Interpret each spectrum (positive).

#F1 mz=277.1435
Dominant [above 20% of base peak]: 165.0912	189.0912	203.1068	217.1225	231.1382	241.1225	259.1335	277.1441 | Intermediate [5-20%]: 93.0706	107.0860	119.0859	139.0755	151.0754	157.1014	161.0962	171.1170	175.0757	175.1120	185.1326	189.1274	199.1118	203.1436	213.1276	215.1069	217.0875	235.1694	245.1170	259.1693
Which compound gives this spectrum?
Ion C16H21O4+, likely [M+H]+ of C16H20O4; structure open. Confidence 0.80. RT 543 s.
Structure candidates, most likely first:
  CC1=C(C)C(=O)C(CCC2(C)CCC(=O)O2)=C(C)C1=O as [M+H]+ (0.21)
  CC(=CCC1=C(C)C(=O)C(C)=C(C)C1=O)CCC(=O)O as [M+H]+ (0.16)
  Tocopheronic acid, CC1=C(C)C(=O)C(CCC(C)(O)CCC(=O)O)=C(C)C1=O as [M+H-H2O]+ (0.07)
  not listed (0.56)
Fragment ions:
  93.0706 C7H9+
  107.0860 C8H11+
  119.0859 C9H11+
  139.0755 C8H11O2+
  151.0754 C9H11O2+
  157.1014 C12H13+
  161.0962 C11H13O+
  165.0912 C10H13O2+
  171.1170 C13H15+
  175.0757 C11H11O2+
  175.1120 C12H15O+
  185.1326 C14H17+
  189.0912 C12H13O2+
  189.1274 C13H17O+
  199.1118 C14H15O+
  203.1068 C13H15O2+
  203.1436 C14H19O+
  213.1276 C15H17O+
  215.1069 C14H15O2+
  217.0875 C13H13O3+
  217.1225 C14H17O2+
  231.1382 C15H19O2+
  241.1225 C16H17O2+
  259.1335 C16H19O3+
  277.1441 precursor

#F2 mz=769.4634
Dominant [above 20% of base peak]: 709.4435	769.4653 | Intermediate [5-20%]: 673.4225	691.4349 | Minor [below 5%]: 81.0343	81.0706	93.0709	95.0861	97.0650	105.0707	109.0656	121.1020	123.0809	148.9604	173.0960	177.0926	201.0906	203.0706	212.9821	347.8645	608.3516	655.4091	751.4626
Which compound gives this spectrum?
Losses from the precursor: C2H4O2 to 709.4435. Low-mass fragments fit 121.1020 C9H13+. RT 540 s.

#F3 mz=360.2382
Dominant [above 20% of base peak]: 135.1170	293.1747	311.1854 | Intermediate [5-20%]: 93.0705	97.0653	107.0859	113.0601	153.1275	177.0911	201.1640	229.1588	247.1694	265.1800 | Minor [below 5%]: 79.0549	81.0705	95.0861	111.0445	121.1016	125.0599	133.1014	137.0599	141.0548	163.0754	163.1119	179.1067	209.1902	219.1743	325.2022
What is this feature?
Ion C18H34NO6+, likely [M+NH4]+ of C18H30O6; structure open. RT 544 s.

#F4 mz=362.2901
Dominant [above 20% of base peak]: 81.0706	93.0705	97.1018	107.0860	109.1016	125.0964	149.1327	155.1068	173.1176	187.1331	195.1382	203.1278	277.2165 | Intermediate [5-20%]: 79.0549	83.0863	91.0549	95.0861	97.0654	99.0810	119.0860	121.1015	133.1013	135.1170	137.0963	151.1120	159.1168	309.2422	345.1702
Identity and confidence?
Ion C19H40NO5+, likely [M+NH4]+ of C19H36O5; structure open. Confidence 0.96. RT 540 s.
Fragment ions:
  79.0549 C6H7+
  81.0706 C6H9+
  83.0863 C6H11+
  91.0549 C7H7+
  93.0705 C7H9+
  95.0861 C7H11+
  97.0654 C6H9O+
  97.1018 C7H13+
  99.0810 C6H11O+
  107.0860 C8H11+
  109.1016 C8H13+
  119.0860 C9H11+
  121.1015 C9H13+
  125.0964 C8H13O+
  135.1170 C10H15+
  137.0963 C9H13O+
  149.1327 C11H17+
  151.1120 C10H15O+
  155.1068 C9H15O2+
  159.1168 C12H15+
  173.1176 C9H17O3+
  187.1331 C10H19O3+
  195.1382 C12H19O2+
  203.1278 C10H19O4+
  277.2165 C18H29O2+

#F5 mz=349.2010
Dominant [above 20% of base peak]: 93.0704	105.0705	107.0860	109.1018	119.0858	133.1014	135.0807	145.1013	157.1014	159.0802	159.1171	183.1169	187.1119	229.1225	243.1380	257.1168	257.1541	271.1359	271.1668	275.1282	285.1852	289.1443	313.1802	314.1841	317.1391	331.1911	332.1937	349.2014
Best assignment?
Ion C20H29O5+, likely [M+H]+ of C20H28O5; structure open. Confidence 0.90. RT 536 s.
Fragment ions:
  93.0704 C7H9+
  105.0705 C8H9+
  107.0860 C8H11+
  109.1018 C8H13+
  119.0858 C9H11+
  135.0807 C9H11O+
  157.1014 C12H13+
  159.0802 C11H11O+
  159.1171 C12H15+
  183.1169 C14H15+
  187.1119 C13H15O+
  229.1225 C15H17O2+
  243.1380 C16H19O2+
  257.1541 C17H21O2+
  275.1282 C16H19O4+
  285.1852 C19H25O2+
  289.1443 C17H21O4+
  313.1802 C20H25O3+
  331.1911 C20H27O4+
  349.2014 precursor

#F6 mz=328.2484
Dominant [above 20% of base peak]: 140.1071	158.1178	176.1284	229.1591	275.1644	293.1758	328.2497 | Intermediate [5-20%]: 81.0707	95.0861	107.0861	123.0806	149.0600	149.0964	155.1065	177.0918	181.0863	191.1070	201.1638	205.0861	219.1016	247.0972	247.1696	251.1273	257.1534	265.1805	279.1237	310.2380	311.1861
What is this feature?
[M+H]+ of C18H33NO4; probably CC(C)CC1NC(=O)CCCCCCCC(C)OC(=O)CC1O or a near isomer. Confidence 0.73. RT 540 s.
Fragment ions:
  81.0707 C6H9+
  95.0861 C7H11+
  107.0861 C8H11+
  123.0806 C8H11O+
  140.1071 C8H14NO+
  149.0600 C9H9O2+
  149.0964 C10H13O+
  155.1065 C9H15O2+
  158.1178 C8H16NO2+
  176.1284 C8H18NO3+
  177.0918 C11H13O2+
  201.1638 C15H21+
  229.1591 C16H21O+
  247.1696 C16H23O2+
  265.1805 C16H25O3+
  310.2380 C18H32NO3+
  328.2497 precursor

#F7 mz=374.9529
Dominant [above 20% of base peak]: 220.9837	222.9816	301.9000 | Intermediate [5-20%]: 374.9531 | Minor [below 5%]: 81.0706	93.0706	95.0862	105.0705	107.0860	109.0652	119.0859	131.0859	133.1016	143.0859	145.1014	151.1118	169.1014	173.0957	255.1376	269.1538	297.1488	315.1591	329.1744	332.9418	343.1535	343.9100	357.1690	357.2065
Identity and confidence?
Best ion formula, uncertain: C13H15Br2N2O+. The selected precursor is its M+2 isotope peak. RT 536 s.

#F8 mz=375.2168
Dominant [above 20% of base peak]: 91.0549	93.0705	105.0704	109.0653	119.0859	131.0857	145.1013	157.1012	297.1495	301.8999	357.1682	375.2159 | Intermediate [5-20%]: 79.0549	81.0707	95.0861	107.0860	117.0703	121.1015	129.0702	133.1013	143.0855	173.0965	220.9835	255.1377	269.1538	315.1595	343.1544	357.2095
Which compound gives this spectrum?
The ion is C22H31O5+. A better scan would help confirm this. Confidence 0.97. RT 539 s.
Fragment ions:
  79.0549 C6H7+
  81.0707 C6H9+
  91.0549 C7H7+
  93.0705 C7H9+
  95.0861 C7H11+
  105.0704 C8H9+
  107.0860 C8H11+
  109.0653 C7H9O+
  117.0703 C9H9+
  119.0859 C9H11+
  121.1015 C9H13+
  129.0702 C10H9+
  131.0857 C10H11+
  143.0855 C11H11+
  157.1012 C12H13+
  173.0965 C12H13O+
  269.1538 C18H21O2+
  297.1495 C19H21O3+
  315.1595 C19H23O4+
  375.2159 precursor

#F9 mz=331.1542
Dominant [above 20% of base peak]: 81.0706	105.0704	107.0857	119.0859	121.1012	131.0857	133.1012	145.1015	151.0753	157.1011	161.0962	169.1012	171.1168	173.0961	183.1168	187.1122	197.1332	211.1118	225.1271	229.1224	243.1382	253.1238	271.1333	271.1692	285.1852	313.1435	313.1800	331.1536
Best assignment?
The ion is C19H23O5+. A better scan would help confirm this. Confidence 0.98. RT 543 s.
Structure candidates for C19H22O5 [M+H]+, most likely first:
  (-)2 -epi-5-Deoxy-strigol, CC1=CC(OC=C2C(=O)OC3C4=C(CCCC4(C)C)CC23)OC1=O (0.07)
  Ineleganolide, C=C(C)C1CC(=O)C2C3OC4(C)CC5OC(=O)C(C2C1)C5C4C3=O (0.03)
  CC12CCC3C(C(=O)C4OC45C(=O)CCCC35C=O)C1CCC2=O (0.03)
  not listed (0.87)
Fragment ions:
  81.0706 C6H9+
  105.0704 C8H9+
  107.0857 C8H11+
  119.0859 C9H11+
  121.1012 C9H13+
  131.0857 C10H11+
  151.0753 C9H11O2+
  157.1011 C12H13+
  161.0962 C11H13O+
  169.1012 C13H13+
  171.1168 C13H15+
  173.0961 C12H13O+
  183.1168 C14H15+
  187.1122 C13H15O+
  197.1332 C15H17+
  211.1118 C15H15O+
  229.1224 C15H17O2+
  243.1382 C16H19O2+
  253.1238 C17H17O2+
  271.1333 C17H19O3+
  331.1536 precursor

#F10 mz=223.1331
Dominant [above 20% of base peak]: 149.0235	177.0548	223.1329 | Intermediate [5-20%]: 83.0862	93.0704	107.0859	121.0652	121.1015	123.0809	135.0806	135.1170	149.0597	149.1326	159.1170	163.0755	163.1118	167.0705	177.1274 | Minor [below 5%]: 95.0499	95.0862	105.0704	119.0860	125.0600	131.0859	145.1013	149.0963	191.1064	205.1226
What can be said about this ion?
The ion is C13H19O3+. May be an in-source fragment. RT 542 s.

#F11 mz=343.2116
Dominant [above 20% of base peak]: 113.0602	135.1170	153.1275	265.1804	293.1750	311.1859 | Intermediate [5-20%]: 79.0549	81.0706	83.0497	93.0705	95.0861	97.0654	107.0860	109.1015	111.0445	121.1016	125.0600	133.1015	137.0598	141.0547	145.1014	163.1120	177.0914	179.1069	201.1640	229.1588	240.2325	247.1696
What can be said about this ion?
Ion C18H31O6+, likely [M+H]+ of C18H30O6; structure open. Confidence 0.78. RT 545 s.
Fragment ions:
  79.0549 C6H7+
  81.0706 C6H9+
  83.0497 C5H7O+
  93.0705 C7H9+
  95.0861 C7H11+
  97.0654 C6H9O+
  107.0860 C8H11+
  109.1015 C8H13+
  111.0445 C6H7O2+
  113.0602 C6H9O2+
  121.1016 C9H13+
  125.0600 C7H9O2+
  135.1170 C10H15+
  137.0598 C8H9O2+
  141.0547 C7H9O3+
  153.1275 C10H17O+
  163.1120 C11H15O+
  177.0914 C11H13O2+
  179.1069 C11H15O2+
  201.1640 C15H21+
  229.1588 C16H21O+
  247.1696 C16H23O2+
  265.1804 C16H25O3+
  293.1750 C17H25O4+
  311.1859 C17H27O5+

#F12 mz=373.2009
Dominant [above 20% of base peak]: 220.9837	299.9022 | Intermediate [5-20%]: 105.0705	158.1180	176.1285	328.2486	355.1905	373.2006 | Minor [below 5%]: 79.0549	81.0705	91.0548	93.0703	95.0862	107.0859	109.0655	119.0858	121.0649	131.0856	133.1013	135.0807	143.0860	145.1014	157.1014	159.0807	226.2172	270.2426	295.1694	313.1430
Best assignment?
Best ion formula, uncertain: C22H29O5+. Much of the strong signal is not assigned to this ion. RT 536 s.

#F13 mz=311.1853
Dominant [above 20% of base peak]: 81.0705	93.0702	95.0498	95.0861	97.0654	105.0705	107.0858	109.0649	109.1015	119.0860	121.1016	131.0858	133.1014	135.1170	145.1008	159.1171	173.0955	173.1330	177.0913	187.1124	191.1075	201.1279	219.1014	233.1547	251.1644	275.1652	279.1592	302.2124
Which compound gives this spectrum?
Ion C17H27O5+, likely [M+H]+ of C17H26O5; structure open. Confidence 0.83. RT 546 s.
Fragment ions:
  81.0705 C6H9+
  93.0702 C7H9+
  95.0498 C6H7O+
  95.0861 C7H11+
  97.0654 C6H9O+
  105.0705 C8H9+
  107.0858 C8H11+
  109.0649 C7H9O+
  109.1015 C8H13+
  119.0860 C9H11+
  121.1016 C9H13+
  131.0858 C10H11+
  135.1170 C10H15+
  159.1171 C12H15+
  173.1330 C13H17+
  177.0913 C11H13O2+
  191.1075 C12H15O2+
  201.1279 C14H17O+
  233.1547 C15H21O2+
  251.1644 C15H23O3+
  275.1652 C17H23O3+
  279.1592 C16H23O4+

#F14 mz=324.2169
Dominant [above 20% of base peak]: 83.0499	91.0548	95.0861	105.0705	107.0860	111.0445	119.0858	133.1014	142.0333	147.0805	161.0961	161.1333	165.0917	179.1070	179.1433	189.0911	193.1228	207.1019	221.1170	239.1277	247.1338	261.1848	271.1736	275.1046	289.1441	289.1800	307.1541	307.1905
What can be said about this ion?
The ion is C18H30NO4+. Confidence 0.99. RT 546 s.
Fragment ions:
  83.0499 C5H7O+
  91.0548 C7H7+
  95.0861 C7H11+
  105.0705 C8H9+
  107.0860 C8H11+
  111.0445 C6H7O2+
  119.0858 C9H11+
  147.0805 C10H11O+
  161.0961 C11H13O+
  161.1333 C12H17+
  165.0917 C10H13O2+
  179.1070 C11H15O2+
  179.1433 C12H19O+
  193.1228 C12H17O2+
  207.1019 C12H15O3+
  247.1338 C15H19O3+
  289.1800 C18H25O3+

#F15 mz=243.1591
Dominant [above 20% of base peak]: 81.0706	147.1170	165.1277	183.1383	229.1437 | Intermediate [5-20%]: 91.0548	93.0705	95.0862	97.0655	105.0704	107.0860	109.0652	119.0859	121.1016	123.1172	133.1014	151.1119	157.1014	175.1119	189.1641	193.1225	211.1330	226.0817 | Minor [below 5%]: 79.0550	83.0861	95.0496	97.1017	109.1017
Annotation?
Tentatively the lipid FA 12:2;O2 methyl ester (C13H22O4, [M+H]+). Confidence 0.54. RT 535 s.
Fragment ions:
  79.0550 C6H7+
  81.0706 C6H9+
  83.0861 C6H11+
  91.0548 C7H7+
  93.0705 C7H9+
  95.0862 C7H11+
  97.0655 C6H9O+
  97.1017 C7H13+
  105.0704 C8H9+
  107.0860 C8H11+
  109.0652 C7H9O+
  109.1017 C8H13+
  119.0859 C9H11+
  121.1016 C9H13+
  123.1172 C9H15+
  147.1170 C11H15+
  151.1119 C10H15O+
  157.1014 C12H13+
  165.1277 C11H17O+
  175.1119 C12H15O+
  183.1383 C11H19O2+
  193.1225 C12H17O2+
  211.1330 C12H19O3+
  229.1437 C12H21O4+

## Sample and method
Source given for the study: environmental samples
Instrument: Q Exactive
Preparation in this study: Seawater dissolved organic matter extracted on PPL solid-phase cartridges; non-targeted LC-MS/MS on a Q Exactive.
Run details: setting: California Current Ecosystem, summer 2019; extract: PPL solid-phase extraction; material: seawater dissolved organic matter, PPL extract
Study: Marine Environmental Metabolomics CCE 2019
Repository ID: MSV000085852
